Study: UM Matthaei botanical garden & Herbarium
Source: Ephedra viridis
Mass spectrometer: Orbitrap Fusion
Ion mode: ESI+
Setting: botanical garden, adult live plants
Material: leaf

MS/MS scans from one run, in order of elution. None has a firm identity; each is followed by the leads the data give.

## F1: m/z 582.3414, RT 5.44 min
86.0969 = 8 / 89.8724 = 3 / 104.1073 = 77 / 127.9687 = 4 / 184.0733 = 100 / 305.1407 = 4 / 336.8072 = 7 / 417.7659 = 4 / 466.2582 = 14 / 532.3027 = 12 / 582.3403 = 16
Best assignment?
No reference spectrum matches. Candidate ion formulas, none certain: C27H53NO10P+, score 0.37. By mass alone: 104.1073 C5H14NO+, 86.0969 C5H12N+. Commonly read as 104.1073 (choline), though other structures fit.

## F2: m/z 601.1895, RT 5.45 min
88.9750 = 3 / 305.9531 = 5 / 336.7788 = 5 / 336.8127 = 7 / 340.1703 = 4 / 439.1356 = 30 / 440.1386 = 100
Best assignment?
Tentative composition C28H34NaO13+. Much of the strong signal is not assigned to this ion.

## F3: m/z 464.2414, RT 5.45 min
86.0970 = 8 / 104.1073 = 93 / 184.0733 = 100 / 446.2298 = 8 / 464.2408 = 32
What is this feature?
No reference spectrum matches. Candidate ion formulas, none certain: C21H39NO8P+, score 0.87. Top candidate: [M+H]+ of C21H38NO8P. If C21H39NO8P+: peaks explained: 446.2298 C21H37NO7P+, 184.0733 C5H15NO4P+, 104.1073 C5H14NO+, 86.0970 C5H12N+.

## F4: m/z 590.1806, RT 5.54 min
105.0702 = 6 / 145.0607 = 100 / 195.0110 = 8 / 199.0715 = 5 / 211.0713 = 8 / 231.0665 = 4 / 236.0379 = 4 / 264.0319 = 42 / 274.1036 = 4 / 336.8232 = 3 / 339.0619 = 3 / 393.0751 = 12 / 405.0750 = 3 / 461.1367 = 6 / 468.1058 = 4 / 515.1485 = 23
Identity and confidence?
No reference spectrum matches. No formula scored well. Neutral losses: C2H5NO2 to 515.1485. By mass alone: 145.0607 C5H9N2O3+, 105.0702 C8H9+.

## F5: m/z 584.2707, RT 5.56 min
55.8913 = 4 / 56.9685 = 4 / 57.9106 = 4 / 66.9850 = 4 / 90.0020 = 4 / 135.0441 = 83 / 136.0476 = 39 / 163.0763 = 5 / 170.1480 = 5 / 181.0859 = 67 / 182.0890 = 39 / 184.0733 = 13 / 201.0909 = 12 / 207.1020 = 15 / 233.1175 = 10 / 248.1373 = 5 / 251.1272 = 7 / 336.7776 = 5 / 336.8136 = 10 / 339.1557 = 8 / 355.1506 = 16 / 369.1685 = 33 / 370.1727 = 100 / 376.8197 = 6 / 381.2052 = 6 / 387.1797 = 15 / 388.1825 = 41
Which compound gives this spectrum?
Tentative composition C28H42NO12+. (p = 0.83).
Annotated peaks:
- m/z 135.0441 C8H7O2+
- m/z 163.0763 C10H11O2+
- m/z 181.0859 C10H13O3+
- m/z 184.0733 C9H12O4+•
- m/z 201.0909 C13H13O2+
- m/z 207.1020 C12H15O3+
- m/z 233.1175 C14H17O3+
- m/z 251.1272 C14H19O4+
- m/z 370.1727 C14H28NO10+
- m/z 387.1797 C22H27O6+
- m/z 388.1825 C14H30NO11+

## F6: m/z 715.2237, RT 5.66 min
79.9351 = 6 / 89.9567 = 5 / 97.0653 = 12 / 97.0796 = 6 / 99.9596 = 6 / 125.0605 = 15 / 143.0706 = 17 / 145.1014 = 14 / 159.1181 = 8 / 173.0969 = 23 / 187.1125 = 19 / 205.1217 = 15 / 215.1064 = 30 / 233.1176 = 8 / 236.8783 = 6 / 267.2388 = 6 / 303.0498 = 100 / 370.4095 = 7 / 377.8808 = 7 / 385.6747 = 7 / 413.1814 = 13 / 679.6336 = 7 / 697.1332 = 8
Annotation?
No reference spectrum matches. Candidate ion formulas, none certain: C35H39O16+, score 0.74. Top candidate: [M+H]+ of C35H38O16. If C35H39O16+: main product ions: 413.1814 C20H29O9+, 303.0498 C15H11O7+, 233.1176 C14H17O3+, 215.1064 C14H15O2+, 205.1217 C13H17O2+, 187.1125 C13H15O+, 173.0969 C12H13O+, 145.1014 C11H13+, 143.0706 C7H11O3+, 125.0605 C7H9O2+, 97.0653 C6H9O+.

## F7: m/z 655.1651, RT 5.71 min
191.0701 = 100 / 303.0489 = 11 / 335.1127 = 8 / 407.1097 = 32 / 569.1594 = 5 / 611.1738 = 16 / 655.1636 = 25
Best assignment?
Tentative composition C32H31O15+. (p = 0.70).
Annotated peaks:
- m/z 191.0701 C11H11O3+
- m/z 303.0489 C15H11O7+
- m/z 335.1127 C17H19O7+
- m/z 611.1738 C31H31O13+ (loss of CO2)
- m/z 655.1636 precursor

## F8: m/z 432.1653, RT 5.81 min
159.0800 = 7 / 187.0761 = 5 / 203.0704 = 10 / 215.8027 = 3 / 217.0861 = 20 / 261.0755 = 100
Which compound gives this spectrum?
[M+NH4]+ of C22H22O8; best candidate, uncertain: COc1cc(C2c3cc4c(c(OC)c3CC3COC(=O)C32)OCO4)cc(OC)c1O. Class: Lignan lactones. (p = 0.53).
Annotated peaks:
- m/z 159.0800 C11H11O+
- m/z 187.0761 C12H11O2+
- m/z 203.0704 C12H11O3+
- m/z 217.0861 C13H13O3+
- m/z 261.0755 C14H13O5+
Possible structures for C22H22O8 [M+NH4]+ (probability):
- COc1cc(C2c3cc4c(c(OC)c3CC3COC(=O)C32)OCO4)cc(OC)c1O (0.53)
- COc1cc(C2c3c(cc4c(c3OC)OCO4)CC3COC(=O)C32)cc(OC)c1O (in silico) (0.06)
- COc1cc(C2c3cc4c(cc3C(OC)C3COC(=O)C23)OCO4)cc(OC)c1O (0.05)
- other (0.36)

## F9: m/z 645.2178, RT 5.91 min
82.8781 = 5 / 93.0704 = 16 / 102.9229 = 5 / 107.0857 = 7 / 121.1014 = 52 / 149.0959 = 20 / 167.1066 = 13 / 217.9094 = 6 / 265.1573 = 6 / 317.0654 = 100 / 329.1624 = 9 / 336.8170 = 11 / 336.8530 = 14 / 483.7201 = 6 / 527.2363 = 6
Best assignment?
Tentative composition C32H37O14+. (p = 0.80).
Annotated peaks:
- m/z 93.0704 C7H9+
- m/z 107.0857 C8H11+
- m/z 121.1014 C9H13+
- m/z 149.0959 C10H13O+
- m/z 167.1066 C10H15O2+
- m/z 317.0654 C16H13O7+

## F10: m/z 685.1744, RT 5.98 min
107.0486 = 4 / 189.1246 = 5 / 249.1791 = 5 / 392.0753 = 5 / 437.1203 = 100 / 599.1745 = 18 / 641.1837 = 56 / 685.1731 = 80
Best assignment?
Tentative composition C31H34NaO16+. (p = 0.87).
Annotated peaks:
- m/z 107.0486 C7H7O+
- m/z 189.1246 C11H18NaO+
- m/z 437.1203 C22H22NaO8+
- m/z 599.1745 C28H32NaO13+ (loss of C3H2O3)
- m/z 641.1837 C30H34NaO14+ (loss of CO2)
- m/z 685.1731 precursor
